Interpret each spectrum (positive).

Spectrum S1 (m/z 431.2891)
431.289 (999, C23H40N2NaO4+ (precursor)), 414.264 (88), 386.268 (40, C22H37NNaO3+), 364.293 (33), 363.247 (45), 362.237 (99), 336.218 (30, C19H30NO4+), 169.059 (195, C5H10N2NaO3+), 153.015 (30, C5H6NaO4+), 152.033 (211, C5H7NNaO3+), 151.048 (149, C5H8N2NaO2+), 150.057 (35), 123.055 (31, C6H7N2O+)
-> A weak lead: FA 18:2 amide of glutamine, C23H40N2O4, [M+Na]+. Confidence 0.63. RT 7.2 min.

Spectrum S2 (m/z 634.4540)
631.340 (65), 423.307 (40), 380.287 (44), 335.260 (73), 265.169 (56), 247.205 (57, C17H27O+), 221.140 (110), 210.119 (39), 209.117 (136, C12H17O3+), 177.111 (432, C8H17O4+), 175.099 (68), 149.097 (56), 147.080 (47, C10H11O+), 134.089 (51), 133.086 (999, C6H13O3+), 131.067 (82), 89.060 (323, C4H9O2+), 87.045 (58, C4H7O2+)
-> [M+NH4]+ of C33H60O10; best candidate, uncertain: Nonoxynol-9, CCCCCCCCCc1ccc(OCCOCCOCCOCCOCCOCCOCCOCCOCCO)cc1. Confidence 0.64. RT 7.1 min.
Ranked candidates for C33H60O10 [M+NH4]+: Nonoxynol-9, CCCCCCCCCc1ccc(OCCOCCOCCOCCOCCOCCOCCOCCOCCO)cc1 0.64 | not listed 0.36

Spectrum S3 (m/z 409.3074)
263.238 (38), 148.081 (33), 147.077 (341, C5H11N2O3+), 131.054 (56), 130.050 (999, C5H8NO3+), 129.066 (176, C5H9N2O2+), 101.071 (53, C4H9N2O+), 95.085 (60, C7H11+), 84.045 (165, C4H6NO+), 83.062 (62)
-> A weak lead: FA 18:2 amide of glutamine, C23H40N2O4, [M+H]+. Confidence 0.53. RT 7.2 min.

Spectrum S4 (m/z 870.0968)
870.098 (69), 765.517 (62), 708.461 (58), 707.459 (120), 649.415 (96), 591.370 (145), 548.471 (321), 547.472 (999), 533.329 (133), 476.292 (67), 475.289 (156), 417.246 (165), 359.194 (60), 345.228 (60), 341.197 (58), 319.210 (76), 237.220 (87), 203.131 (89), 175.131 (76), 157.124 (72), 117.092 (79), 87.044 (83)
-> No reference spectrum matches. Formula: undetermined. Small ions: 87.044 C4H7O2+. RT 10.9 min.

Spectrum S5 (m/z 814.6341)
814.635 (128, C46H89NO8P+ (precursor)), 634.593 (40), 633.580 (153, C41H77O4+), 185.075 (45), 184.074 (999, C5H15NO4P+)
-> Ion C46H89NO8P+, likely [M+H]+ of C46H88NO8P; structure open. Likely class: Glycerophospholipids. Confidence 0.86. RT 9.3 min.

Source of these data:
Source given for the study: food metagenome
Instrument: maXis
This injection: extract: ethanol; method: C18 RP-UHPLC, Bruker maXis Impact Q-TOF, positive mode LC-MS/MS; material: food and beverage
Data set: Global Foodomics dataset 3500
Accession: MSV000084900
